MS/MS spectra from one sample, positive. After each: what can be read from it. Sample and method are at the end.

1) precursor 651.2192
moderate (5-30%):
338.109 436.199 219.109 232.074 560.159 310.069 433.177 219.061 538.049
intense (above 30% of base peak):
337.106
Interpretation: Tentatively Diethylene glycol dibenzoate, O=C(OCCOCCOC(=O)c1ccccc1)c1ccccc1 or a related isomer (C18H18O5, [2M+Na]+). This ion alone may not settle the call. tR 5.2 min.

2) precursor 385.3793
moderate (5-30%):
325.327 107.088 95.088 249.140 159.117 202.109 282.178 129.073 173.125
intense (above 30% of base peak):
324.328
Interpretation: By mass alone: 159.117 C12H15+. Formula candidates: C23H49N2O2+, score 0.16. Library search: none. tR 6.6 min.

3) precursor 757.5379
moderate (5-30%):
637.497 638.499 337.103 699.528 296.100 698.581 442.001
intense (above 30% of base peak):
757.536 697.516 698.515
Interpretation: Mass differences fit C2H4O2 to 697.516. No formula scored well. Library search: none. tR 9.7 min.

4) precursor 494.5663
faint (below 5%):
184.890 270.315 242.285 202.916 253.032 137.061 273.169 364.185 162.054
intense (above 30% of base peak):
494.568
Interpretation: Fragments: 270.315 C18H40N+, 242.285 C16H36N+. Tentative composition C34H72N+. tR 9.7 min.

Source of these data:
Source: Porites
Instrument: maXis
Study design: Coral (Porites) samples were collected to allow 3D visualization of the coral metabolome.
Sample metadata: material: coral tissue
Data set: 3D Coral Metabolomics
